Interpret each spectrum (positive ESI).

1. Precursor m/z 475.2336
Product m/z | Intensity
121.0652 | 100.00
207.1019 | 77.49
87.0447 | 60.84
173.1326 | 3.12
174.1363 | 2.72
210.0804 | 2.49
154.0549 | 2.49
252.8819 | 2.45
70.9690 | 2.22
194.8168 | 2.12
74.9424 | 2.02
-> Best ion formula, uncertain: C26H35O8+. Estimated probability 0.65. Eluted at 690 s.
Peak formulas, by exact mass: 87.0447 = C4H7O2+ | 121.0652 = C8H9O+ | 207.1019 = C12H15O3+
Chance of each structure for C26H34O8 [M+H]+: Cc1cc(CCC(=O)OCCOCCOCCOC(=O)CCc2ccc(O)c(C)c2)ccc1O: 0.22 | COc1ccc(CCC(=O)OCCOCCOCCOC(=O)CCc2ccc(OC)cc2)cc1 (in silico): 0.05 | not listed: 0.73

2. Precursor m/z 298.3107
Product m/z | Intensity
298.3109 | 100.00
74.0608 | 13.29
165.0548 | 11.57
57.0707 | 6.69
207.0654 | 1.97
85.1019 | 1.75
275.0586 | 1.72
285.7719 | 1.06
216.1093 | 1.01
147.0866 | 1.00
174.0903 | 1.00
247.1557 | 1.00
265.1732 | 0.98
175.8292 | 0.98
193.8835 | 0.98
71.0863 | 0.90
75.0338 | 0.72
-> C19H40NO+; most likely C19H39NO as [M+H]+. No structure assigned. Estimated probability 0.78. Eluted at 691 s.
Peak formulas, by exact mass: 57.0707 = C4H9+ | 71.0863 = C5H11+ | 74.0608 = C3H8NO+ | 85.1019 = C6H13+ | 298.3109 = C19H40NO+ (precursor)

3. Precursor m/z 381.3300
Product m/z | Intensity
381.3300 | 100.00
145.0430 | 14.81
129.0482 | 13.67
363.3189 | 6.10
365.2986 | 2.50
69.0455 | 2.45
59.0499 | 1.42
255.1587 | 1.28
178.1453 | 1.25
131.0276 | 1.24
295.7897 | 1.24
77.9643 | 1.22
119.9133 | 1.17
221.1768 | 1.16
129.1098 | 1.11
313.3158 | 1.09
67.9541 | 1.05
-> Small ions: 69.0455 C3H5N2+, 59.0499 C3H7O+. No confident formula. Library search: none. Eluted at 691 s.

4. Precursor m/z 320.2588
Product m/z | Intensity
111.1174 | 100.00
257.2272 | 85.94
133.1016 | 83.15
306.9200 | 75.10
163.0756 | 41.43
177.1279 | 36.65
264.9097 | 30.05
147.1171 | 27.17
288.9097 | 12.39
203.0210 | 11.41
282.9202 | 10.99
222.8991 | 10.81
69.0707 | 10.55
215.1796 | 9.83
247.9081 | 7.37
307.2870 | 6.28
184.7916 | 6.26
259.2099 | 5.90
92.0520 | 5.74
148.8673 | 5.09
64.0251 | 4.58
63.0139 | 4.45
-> C20H34NO2+; most likely C20H30O2 as [M+NH4]+. No structure assigned. Estimated probability 0.89. Eluted at 692 s.
Peak formulas, by exact mass: 69.0707 = C5H9+ | 111.1174 = C8H15+ | 133.1016 = C10H13+ | 147.1171 = C11H15+ | 163.0756 = C10H11O2+ | 177.1279 = C12H17O+ | 215.1796 = C16H23+ | 257.2272 = C19H29+ (CH5NO2 lost)

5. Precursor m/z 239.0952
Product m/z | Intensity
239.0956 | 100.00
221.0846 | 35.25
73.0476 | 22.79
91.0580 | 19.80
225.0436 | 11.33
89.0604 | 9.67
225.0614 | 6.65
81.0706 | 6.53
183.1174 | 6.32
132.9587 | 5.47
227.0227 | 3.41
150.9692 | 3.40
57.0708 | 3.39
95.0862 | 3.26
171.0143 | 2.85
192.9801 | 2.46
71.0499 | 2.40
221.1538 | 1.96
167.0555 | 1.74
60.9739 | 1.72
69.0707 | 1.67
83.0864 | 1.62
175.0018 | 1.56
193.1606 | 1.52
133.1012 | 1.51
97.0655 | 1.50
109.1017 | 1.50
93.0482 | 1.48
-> Reads as siloxane background ion. Estimated probability 0.95. Eluted at 693 s.

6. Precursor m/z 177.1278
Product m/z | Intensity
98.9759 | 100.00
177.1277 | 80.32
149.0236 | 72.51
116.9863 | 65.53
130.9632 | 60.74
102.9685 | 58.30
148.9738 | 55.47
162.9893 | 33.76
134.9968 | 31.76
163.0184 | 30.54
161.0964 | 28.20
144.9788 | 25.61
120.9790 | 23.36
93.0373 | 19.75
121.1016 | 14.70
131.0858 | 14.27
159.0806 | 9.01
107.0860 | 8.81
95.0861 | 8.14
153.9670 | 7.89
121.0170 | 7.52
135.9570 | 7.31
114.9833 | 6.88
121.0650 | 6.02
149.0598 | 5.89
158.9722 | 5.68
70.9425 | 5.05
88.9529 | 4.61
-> Best ion formula, uncertain: C12H17O+. Much of the strong signal is not assigned to this ion. Eluted at 693 s.

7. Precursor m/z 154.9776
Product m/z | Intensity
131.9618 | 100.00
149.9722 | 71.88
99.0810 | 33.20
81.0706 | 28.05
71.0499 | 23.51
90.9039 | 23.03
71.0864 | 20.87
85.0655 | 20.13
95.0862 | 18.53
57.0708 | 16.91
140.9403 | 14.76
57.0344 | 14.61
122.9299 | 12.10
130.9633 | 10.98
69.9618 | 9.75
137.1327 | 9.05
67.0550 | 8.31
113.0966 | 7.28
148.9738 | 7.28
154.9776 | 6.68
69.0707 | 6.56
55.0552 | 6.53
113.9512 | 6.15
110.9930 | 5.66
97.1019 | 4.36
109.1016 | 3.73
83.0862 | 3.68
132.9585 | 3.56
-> No confident formula. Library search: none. Eluted at 693 s.

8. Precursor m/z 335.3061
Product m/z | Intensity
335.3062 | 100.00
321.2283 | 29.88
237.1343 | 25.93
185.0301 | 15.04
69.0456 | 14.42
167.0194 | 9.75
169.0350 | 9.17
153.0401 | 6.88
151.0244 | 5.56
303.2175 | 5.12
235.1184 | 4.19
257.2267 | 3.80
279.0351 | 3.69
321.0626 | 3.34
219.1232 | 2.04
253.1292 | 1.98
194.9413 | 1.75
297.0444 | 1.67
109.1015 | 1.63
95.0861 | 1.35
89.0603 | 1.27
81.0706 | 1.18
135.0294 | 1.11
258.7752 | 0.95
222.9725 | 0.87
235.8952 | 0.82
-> Small ions: 109.1015 C8H13+, 69.0456 C3H5N2+. No confident formula. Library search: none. Eluted at 693 s.

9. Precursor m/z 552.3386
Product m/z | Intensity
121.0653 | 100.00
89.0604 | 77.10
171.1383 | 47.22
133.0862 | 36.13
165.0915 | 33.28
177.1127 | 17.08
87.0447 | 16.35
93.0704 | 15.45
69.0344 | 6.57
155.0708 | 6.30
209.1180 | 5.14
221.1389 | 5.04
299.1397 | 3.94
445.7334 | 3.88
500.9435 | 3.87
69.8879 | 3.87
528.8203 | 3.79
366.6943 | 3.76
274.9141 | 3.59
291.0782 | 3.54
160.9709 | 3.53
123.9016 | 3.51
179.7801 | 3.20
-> Likely OCCOCCOCCOCCOCCOCCOCCOCCOCCOCCOc1ccccc1 (C26H46O11, [M+NH4]+). Class: Phenol ethers. Estimated probability 0.71. Eluted at 693 s.
Peak formulas, by exact mass: 69.0344 = C4H5O+ | 87.0447 = C4H7O2+ | 89.0604 = C4H9O2+ | 93.0704 = C7H9+ | 121.0653 = C8H9O+ | 133.0862 = C6H13O3+ | 155.0708 = C8H11O3+ | 165.0915 = C10H13O2+ | 171.1383 = C10H19O2+ | 177.1127 = C8H17O4+ | 209.1180 = C12H17O3+ | 221.1389 = C10H21O5+
Chance of each structure for C26H46O11 [M+NH4]+: OCCOCCOCCOCCOCCOCCOCCOCCOCCOCCOc1ccccc1: 0.71 | not listed: 0.29

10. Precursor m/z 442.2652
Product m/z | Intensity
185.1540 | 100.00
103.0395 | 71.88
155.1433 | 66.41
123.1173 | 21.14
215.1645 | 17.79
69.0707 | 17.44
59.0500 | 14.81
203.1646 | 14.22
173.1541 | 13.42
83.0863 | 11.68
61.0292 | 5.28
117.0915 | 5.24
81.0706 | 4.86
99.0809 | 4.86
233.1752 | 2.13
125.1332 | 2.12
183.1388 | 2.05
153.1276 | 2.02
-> C19H40NO10+; most likely C19H36O10 as [M+NH4]+. No structure assigned. Estimated probability 0.85. Eluted at 694 s.
Peak formulas, by exact mass: 59.0500 = C3H7O+ | 61.0292 = C2H5O2+ | 69.0707 = C5H9+ | 81.0706 = C6H9+ | 83.0863 = C6H11+ | 99.0809 = C6H11O+ | 103.0395 = C4H7O3+ | 117.0915 = C6H13O2+ | 123.1173 = C9H15+ | 155.1433 = C10H19O+ | 173.1541 = C10H21O2+ | 185.1540 = C11H21O2+ | 203.1646 = C11H23O3+ | 215.1645 = C12H23O3+

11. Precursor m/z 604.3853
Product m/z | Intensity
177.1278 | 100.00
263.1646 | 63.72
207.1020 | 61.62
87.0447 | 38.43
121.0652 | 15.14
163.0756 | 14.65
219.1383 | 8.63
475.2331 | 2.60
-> Likely Cc1cc(CCC(=O)OCCOCCOCCOC(=O)CCc2cc(C)c(O)c(C(C)(C)C)c2)cc(C(C)(C)C)c1O (C34H50O8, [M+NH4]+). Class: Benzene and substituted derivatives. Estimated probability 0.73. Eluted at 695 s.
Peak formulas, by exact mass: 87.0447 = C4H7O2+ | 121.0652 = C8H9O+ | 163.0756 = C10H11O2+ | 177.1278 = C12H17O+ | 207.1020 = C12H15O3+ | 219.1383 = C14H19O2+ | 263.1646 = C16H23O3+
Chance of each structure for C34H50O8 [M+NH4]+: Cc1cc(CCC(=O)OCCOCCOCCOC(=O)CCc2cc(C)c(O)c(C(C)(C)C)c2)cc(C(C)(C)C)c1O: 0.73 | not listed: 0.27

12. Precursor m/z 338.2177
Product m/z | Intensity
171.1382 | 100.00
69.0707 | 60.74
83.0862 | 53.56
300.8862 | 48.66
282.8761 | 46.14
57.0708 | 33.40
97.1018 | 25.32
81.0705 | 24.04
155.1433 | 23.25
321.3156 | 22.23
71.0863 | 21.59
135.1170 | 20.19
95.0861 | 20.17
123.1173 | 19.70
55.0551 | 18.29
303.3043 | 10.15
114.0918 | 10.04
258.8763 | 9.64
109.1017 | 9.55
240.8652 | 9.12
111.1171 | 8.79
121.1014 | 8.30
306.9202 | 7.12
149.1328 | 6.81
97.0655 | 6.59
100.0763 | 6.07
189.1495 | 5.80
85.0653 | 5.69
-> Ranked ion formulas (unconfirmed): C15H32NO7+ 0.66. Assuming C15H32NO7+: fragments: 189.1495 C10H21O3+, 171.1382 C10H19O2+, 155.1433 C10H19O+, 149.1328 C11H17+, 135.1170 C10H15+, 123.1173 C9H15+, 121.1014 C9H13+, 111.1171 C8H15+, 109.1017 C8H13+, 97.1018 C7H13+, 97.0655 C6H9O+, 95.0861 C7H11+, 85.0653 C5H9O+, 83.0862 C6H11+, 81.0705 C6H9+, 71.0863 C5H11+, 69.0707 C5H9+, 57.0708 C4H9+, 55.0551 C4H7+. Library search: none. Eluted at 695 s.

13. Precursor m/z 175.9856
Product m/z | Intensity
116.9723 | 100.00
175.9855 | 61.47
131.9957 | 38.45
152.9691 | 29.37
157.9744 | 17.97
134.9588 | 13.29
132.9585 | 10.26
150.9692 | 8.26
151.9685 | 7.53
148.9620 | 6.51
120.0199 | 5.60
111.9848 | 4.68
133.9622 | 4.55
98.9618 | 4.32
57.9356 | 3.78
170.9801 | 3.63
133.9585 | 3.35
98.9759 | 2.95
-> Reads as inorganic or metal-containing ion. Estimated probability 0.80. Eluted at 695 s.

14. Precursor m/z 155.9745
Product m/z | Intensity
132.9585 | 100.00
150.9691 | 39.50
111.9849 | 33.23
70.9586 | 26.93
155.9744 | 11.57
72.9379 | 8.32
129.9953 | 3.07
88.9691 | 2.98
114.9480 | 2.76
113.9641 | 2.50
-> Reads as inorganic or metal-containing ion. Estimated probability 0.80. Eluted at 695 s.

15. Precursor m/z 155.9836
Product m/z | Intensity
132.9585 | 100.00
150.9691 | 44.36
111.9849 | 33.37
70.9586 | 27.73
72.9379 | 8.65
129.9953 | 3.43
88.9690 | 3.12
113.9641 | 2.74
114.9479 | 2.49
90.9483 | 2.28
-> Reads as inorganic or metal-containing ion. Estimated probability 0.80. Eluted at 697 s.

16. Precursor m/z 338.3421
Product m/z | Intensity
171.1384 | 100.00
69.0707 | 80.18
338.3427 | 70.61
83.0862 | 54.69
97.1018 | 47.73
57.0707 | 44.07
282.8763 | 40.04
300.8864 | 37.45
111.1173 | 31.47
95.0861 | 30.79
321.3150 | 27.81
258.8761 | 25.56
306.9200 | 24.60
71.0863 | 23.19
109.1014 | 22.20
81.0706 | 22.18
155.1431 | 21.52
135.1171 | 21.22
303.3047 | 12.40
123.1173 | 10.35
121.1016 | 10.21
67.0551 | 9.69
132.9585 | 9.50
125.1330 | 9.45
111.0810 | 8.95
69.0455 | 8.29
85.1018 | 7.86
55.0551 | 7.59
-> The ion is C22H44NO+. Estimated probability 0.99. Eluted at 699 s.
Peak formulas, by exact mass: 55.0551 = C4H7+ | 57.0707 = C4H9+ | 67.0551 = C5H7+ | 69.0707 = C5H9+ | 71.0863 = C5H11+ | 81.0706 = C6H9+ | 83.0862 = C6H11+ | 85.1018 = C6H13+ | 95.0861 = C7H11+ | 97.1018 = C7H13+ | 109.1014 = C8H13+ | 111.0810 = C7H11O+ | 111.1173 = C8H15+ | 121.1016 = C9H13+ | 123.1173 = C9H15+ | 125.1330 = C9H17+ | 135.1171 = C10H15+ | 155.1431 = C10H19O+ | 338.3427 = C22H44NO+ (precursor)

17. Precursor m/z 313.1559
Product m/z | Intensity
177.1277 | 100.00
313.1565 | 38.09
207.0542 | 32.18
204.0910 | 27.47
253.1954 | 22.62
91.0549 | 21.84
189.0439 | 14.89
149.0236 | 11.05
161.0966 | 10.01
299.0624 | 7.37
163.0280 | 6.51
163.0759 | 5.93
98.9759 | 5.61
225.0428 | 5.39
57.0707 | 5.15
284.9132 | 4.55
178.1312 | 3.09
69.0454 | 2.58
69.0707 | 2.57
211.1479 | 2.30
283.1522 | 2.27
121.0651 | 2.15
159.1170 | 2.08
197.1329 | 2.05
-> Small ions: 91.0549 C7H7+, 57.0707 C4H9+. Commonly read as 91.0549 (benzyl or tropylium), though other structures fit. No confident formula. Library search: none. Eluted at 701 s.

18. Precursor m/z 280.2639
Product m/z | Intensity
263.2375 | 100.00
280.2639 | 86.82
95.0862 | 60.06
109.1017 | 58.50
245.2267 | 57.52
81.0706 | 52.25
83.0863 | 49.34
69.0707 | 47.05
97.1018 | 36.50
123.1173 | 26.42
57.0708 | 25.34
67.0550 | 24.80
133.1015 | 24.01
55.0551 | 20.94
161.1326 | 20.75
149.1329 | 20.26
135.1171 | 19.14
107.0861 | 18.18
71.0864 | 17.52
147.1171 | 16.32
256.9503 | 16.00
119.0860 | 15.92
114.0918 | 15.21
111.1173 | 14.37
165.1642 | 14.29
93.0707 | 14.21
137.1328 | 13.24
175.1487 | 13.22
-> Likely the lipid FA 18:1;O amide (C18H35NO2, [M+H-H2O]+). Estimated probability 0.81. Eluted at 701 s.
Peak formulas, by exact mass: 55.0551 = C4H7+ | 57.0708 = C4H9+ | 67.0550 = C5H7+ | 69.0707 = C5H9+ | 71.0864 = C5H11+ | 81.0706 = C6H9+ | 83.0863 = C6H11+ | 93.0707 = C7H9+ | 95.0862 = C7H11+ | 97.1018 = C7H13+ | 107.0861 = C8H11+ | 109.1017 = C8H13+ | 111.1173 = C8H15+ | 114.0918 = C6H12NO+ | 119.0860 = C9H11+ | 123.1173 = C9H15+ | 133.1015 = C10H13+ | 135.1171 = C10H15+ | 137.1328 = C10H17+ | 147.1171 = C11H15+ | 149.1329 = C11H17+ | 165.1642 = C12H21+ | 245.2267 = C18H29+ (H2O + NH3 lost) | 263.2375 = C18H31O+ (NH3 lost) | 280.2639 = C18H34NO+ (precursor)

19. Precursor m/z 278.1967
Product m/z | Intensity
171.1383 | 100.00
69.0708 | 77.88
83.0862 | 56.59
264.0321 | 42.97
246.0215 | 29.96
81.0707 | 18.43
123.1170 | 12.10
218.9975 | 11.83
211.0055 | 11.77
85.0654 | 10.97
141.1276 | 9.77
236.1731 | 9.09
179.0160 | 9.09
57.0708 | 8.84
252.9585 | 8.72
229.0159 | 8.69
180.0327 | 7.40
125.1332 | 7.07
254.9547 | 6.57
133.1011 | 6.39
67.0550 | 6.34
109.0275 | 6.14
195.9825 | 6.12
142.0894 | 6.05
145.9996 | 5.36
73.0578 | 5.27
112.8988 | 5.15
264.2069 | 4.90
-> C13H28NO5+; most likely C13H24O5 as [M+NH4]+. No structure assigned. Estimated probability 0.90. Eluted at 703 s.
Peak formulas, by exact mass: 57.0708 = C4H9+ | 67.0550 = C5H7+ | 69.0708 = C5H9+ | 81.0707 = C6H9+ | 83.0862 = C6H11+ | 85.0654 = C5H9O+ | 123.1170 = C9H15+ | 125.1332 = C9H17+ | 133.1011 = C10H13+ | 141.1276 = C9H17O+ | 171.1383 = C10H19O2+

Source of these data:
Acquired on: Q Exactive
Run type: blank
Study: Tiny Earth JGI strains Batch 1
Repository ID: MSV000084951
